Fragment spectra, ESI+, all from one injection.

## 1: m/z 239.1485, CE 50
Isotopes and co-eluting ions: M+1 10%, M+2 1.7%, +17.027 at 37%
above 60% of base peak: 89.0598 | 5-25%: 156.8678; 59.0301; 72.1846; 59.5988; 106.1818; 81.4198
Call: Tentatively pentaethylene glycol, OCCOCCOCCOCCOCCO (C10H22O6, [M+H]+). RT = 0.7 min.
Ranked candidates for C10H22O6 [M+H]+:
- 52% pentaethylene glycol, OCCOCCOCCOCCOCCO
- 48% something else
Peaks:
- 89.0598 C4H9O2+

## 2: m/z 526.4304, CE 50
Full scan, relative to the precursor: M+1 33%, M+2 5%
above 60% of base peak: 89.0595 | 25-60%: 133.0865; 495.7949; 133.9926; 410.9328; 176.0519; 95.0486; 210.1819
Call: The ion is C27H60NO8+. A better scan would help confirm this. RT = 0.7 min

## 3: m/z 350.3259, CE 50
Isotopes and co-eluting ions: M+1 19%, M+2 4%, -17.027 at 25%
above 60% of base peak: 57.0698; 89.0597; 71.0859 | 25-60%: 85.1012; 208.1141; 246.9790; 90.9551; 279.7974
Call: Likely 2-[2-(2-tridecoxyethoxy)ethoxy]ethanol, CCCCCCCCCCCCCOCCOCCOCCO or a close isomer (C19H40O4, [M+NH4]+). RT = 0.7 min.
Ranked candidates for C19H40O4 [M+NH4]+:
- 70% 2-[2-(2-tridecoxyethoxy)ethoxy]ethanol, CCCCCCCCCCCCCOCCOCCOCCO
- 30% something else
Peaks:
- 57.0698 C4H9+
- 71.0859 C5H11+
- 85.1012 C6H13+

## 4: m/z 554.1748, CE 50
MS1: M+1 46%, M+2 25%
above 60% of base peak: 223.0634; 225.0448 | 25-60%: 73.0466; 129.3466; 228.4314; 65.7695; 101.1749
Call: Likely siloxane background ion. RT = 0.7 min

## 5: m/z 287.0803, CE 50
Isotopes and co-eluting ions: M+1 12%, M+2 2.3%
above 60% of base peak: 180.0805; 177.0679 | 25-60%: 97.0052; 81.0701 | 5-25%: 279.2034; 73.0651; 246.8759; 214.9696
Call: Ion C9H21O6P2+, likely [M+H]+ of C9H20O6P2; structure open. RT = 0.7 min.
Ranked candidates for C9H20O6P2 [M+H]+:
- 39% CCC1(COP(C)(=O)OC)COP(C)(=O)OC1
- 61% something else
Peaks:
- 73.0651 C4H9O+
- 81.0701 C6H9+
- 97.0052 CH6O3P+
- 177.0679 C7H14O3P+

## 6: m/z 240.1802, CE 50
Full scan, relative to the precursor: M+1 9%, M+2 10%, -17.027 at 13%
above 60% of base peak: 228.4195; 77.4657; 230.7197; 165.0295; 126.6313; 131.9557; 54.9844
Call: Ion formula probably C10H26NO5+. Another ion of the same compound would help confirm this. Some main peaks are unassigned, so the spectrum may be mixed. RT = 0.7 min

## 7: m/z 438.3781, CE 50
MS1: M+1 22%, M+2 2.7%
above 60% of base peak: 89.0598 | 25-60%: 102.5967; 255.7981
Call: Ion C23H52NO6+, likely [M+NH4]+ of C23H48O6; structure open. Likely class: Organooxygen compounds. A better scan would help confirm this. RT = 0.7 min.
Ranked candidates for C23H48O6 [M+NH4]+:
- 30% 2-[2-[2-[2-(2-tridecoxyethoxy)ethoxy]ethoxy]ethoxy]ethanol, CCCCCCCCCCCCCOCCOCCOCCOCCOCCO
- 70% something else

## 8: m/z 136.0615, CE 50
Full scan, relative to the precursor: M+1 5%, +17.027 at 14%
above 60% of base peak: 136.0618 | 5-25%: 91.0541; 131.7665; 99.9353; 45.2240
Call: The ion is C5H6N5+. A better scan would help confirm this. RT = 0.7 min

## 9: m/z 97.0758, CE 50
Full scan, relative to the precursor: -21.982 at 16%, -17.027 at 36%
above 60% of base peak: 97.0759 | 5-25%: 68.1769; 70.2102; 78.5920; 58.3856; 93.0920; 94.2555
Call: The ion is C5H9N2+. A better scan would help confirm this. RT = 0.7 min

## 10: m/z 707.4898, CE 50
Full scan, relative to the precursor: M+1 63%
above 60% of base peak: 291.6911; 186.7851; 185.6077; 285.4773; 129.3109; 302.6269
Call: Ion formula probably C35H72NaO12+. Another ion of the same compound would help confirm this. Some main peaks are unassigned, so the spectrum may be mixed. RT = 0.7 min

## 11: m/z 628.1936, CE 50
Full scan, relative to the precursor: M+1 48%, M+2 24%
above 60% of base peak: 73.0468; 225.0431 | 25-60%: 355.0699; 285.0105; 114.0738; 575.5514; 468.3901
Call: Likely siloxane background ion. RT = 0.7 min

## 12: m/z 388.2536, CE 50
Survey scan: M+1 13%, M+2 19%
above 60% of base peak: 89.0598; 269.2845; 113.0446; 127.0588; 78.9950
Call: Likely Octaethylene glycol, OCCOCCOCCOCCOCCOCCOCCOCCO (C16H34O9, [M+NH4]+). RT = 0.7 min

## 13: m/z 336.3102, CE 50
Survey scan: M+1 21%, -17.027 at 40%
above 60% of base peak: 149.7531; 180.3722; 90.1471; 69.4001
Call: The ion is C18H42NO4+. A better scan would help confirm this. Some main peaks are unassigned, so the spectrum may be mixed. RT = 0.7 min

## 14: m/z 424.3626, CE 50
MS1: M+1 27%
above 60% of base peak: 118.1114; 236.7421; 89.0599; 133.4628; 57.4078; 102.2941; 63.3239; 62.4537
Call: Ion formula probably C22H50NO6+. A better scan would help confirm this. Some main peaks are unassigned, so the spectrum may be mixed. RT = 0.7 min

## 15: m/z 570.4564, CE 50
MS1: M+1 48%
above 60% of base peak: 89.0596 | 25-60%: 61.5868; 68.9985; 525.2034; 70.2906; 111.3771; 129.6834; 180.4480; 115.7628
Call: The ion is C29H64NO9+. A better scan would help confirm this. Some main peaks are unassigned, so the spectrum may be mixed. RT = 0.7 min

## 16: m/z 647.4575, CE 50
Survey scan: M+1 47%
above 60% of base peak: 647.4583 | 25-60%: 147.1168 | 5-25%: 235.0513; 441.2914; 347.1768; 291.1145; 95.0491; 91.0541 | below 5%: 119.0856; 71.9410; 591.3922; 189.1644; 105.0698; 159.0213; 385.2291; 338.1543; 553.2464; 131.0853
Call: Tentatively Irgafos 168, CC(C)(C)c1ccc(OP(Oc2ccc(C(C)(C)C)cc2C(C)(C)C)Oc2ccc(C(C)(C)C)cc2C(C)(C)C)c(C(C)(C)C)c1 (C42H63O3P, [M+H]+). Likely class: Benzene and substituted derivatives. RT = 0.7 min.
Ranked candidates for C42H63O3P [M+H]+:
- 59% Irgafos 168, CC(C)(C)c1ccc(OP(Oc2ccc(C(C)(C)C)cc2C(C)(C)C)Oc2ccc(C(C)(C)C)cc2C(C)(C)C)c(C(C)(C)C)c1
- 3% tris(3,5-ditert-butylphenyl) phosphite, CC(C)(C)c1cc(OP(Oc2cc(C(C)(C)C)cc(C(C)(C)C)c2)Oc2cc(C(C)(C)C)cc(C(C)(C)C)c2)cc(C(C)(C)C)c1
- 3% tris(2,5-ditert-butylphenyl) phosphite, CC(C)(C)c1ccc(C(C)(C)C)c(OP(Oc2cc(C(C)(C)C)ccc2C(C)(C)C)Oc2cc(C(C)(C)C)ccc2C(C)(C)C)c1
- 35% something else
Peaks:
- 91.0541 C7H7+
- 105.0698 C8H9+
- 119.0856 C9H11+
- 131.0853 C10H11+
- 147.1168 C11H15+
- 159.0213 C6H8O3P+
- 189.1644 C14H21+
- 235.0513 C12H12O3P+
- 291.1145 C16H20O3P+
- 347.1768 C20H28O3P+
- 647.4583 C42H64O3P+ precursor

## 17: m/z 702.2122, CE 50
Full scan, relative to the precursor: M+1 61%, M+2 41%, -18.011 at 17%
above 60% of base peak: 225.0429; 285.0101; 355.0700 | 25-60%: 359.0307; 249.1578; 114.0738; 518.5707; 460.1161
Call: Likely siloxane background ion. A better scan would help confirm this. RT = 0.7 min

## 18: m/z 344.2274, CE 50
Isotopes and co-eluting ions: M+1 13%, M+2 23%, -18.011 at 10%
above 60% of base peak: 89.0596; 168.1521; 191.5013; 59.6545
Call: Ion formula probably C14H34NO8+. A better scan would help confirm this. RT = 0.7 min

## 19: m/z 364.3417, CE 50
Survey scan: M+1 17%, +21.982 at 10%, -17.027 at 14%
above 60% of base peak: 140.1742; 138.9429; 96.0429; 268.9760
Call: The ion is C20H46NO4+. A better scan would help confirm this. Some main peaks are unassigned, so the spectrum may be mixed. RT = 0.7 min

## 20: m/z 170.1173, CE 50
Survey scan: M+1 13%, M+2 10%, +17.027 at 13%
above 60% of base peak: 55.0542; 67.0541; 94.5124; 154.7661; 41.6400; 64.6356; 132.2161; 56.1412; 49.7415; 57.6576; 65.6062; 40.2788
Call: The ion is C9H16NO2+. Some main peaks are unassigned, so the spectrum may be mixed. RT = 0.7 min

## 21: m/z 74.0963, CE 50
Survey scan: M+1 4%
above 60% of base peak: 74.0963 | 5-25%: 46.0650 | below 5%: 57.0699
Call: The ion is C4H12N+. Likely class: Organonitrogen compounds. Possibly formed in the source. RT = 0.7 min.
Peaks:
- 46.0650 C2H8N+
- 57.0699 C4H9+
- 74.0963 C4H12N+ precursor

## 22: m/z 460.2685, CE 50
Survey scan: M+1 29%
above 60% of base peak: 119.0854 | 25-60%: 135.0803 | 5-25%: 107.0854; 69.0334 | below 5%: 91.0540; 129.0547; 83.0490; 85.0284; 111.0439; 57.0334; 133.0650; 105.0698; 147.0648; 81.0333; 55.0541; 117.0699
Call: Ion formula probably C26H38NO6+. A better scan would help confirm this. RT = 0.7 min.
Peaks:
- 69.0334 C4H5O+
- 91.0540 C7H7+
- 107.0854 C8H11+
- 119.0854 C9H11+
- 135.0803 C9H11O+

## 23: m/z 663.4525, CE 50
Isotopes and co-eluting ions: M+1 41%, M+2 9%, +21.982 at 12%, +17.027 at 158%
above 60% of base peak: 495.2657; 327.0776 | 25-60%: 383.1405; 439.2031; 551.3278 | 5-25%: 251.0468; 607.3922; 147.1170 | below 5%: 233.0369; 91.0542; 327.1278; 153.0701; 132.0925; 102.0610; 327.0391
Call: Likely Tris(2,4-di-tert-butylphenyl)phosphate, CC(C)(C)c1ccc(OP(=O)(Oc2ccc(C(C)(C)C)cc2C(C)(C)C)Oc2ccc(C(C)(C)C)cc2C(C)(C)C)c(C(C)(C)C)c1 or a close isomer (C42H63O4P, [M+H]+). Likely class: Organic phosphoric acids and derivatives. RT = 0.7 min.
Ranked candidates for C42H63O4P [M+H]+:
- 46% Tris(2,4-di-tert-butylphenyl)phosphate, CC(C)(C)c1ccc(OP(=O)(Oc2ccc(C(C)(C)C)cc2C(C)(C)C)Oc2ccc(C(C)(C)C)cc2C(C)(C)C)c(C(C)(C)C)c1
- 5% tris(3,5-ditert-butylphenyl) phosphate, CC(C)(C)c1cc(OP(=O)(Oc2cc(C(C)(C)C)cc(C(C)(C)C)c2)Oc2cc(C(C)(C)C)cc(C(C)(C)C)c2)cc(C(C)(C)C)c1
- 5% tris[2-(2,4,4-trimethylpentan-2-yl)phenyl] phosphate, CC(C)(C)CC(C)(C)c1ccccc1OP(=O)(Oc1ccccc1C(C)(C)CC(C)(C)C)Oc1ccccc1C(C)(C)CC(C)(C)C
- 44% something else
Peaks:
- 147.1170 C11H15+
- 233.0369 C12H10O3P+
- 251.0468 C12H12O4P+
- 327.0776 C18H16O4P+
- 383.1405 C22H24O4P+
- 439.2031 C26H32O4P+
- 495.2657 C30H40O4P+
- 551.3278 C34H48O4P+
- 607.3922 C38H56O4P+

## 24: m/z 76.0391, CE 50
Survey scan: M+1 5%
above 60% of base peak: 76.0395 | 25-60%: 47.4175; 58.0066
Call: Ion formula probably C2H6NO2+. A better scan would help confirm this. Some main peaks are unassigned, so the spectrum may be mixed. RT = 0.7 min

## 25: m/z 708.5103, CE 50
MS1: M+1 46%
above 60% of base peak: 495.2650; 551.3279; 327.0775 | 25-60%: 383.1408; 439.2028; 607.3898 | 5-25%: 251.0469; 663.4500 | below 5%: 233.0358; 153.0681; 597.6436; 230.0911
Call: Tentative formulas, best first: C44H71NO4P+ (score 0.39, explains 87%). RT = 0.8 min

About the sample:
Organism: Homo sapiens (uninfected)
Acquired on: Thermo Orbitrap Exploris 240
Time: 12 h
Treatment: vehicle (DMSO)
Health: uninfected
Material: red blood cells
Sample: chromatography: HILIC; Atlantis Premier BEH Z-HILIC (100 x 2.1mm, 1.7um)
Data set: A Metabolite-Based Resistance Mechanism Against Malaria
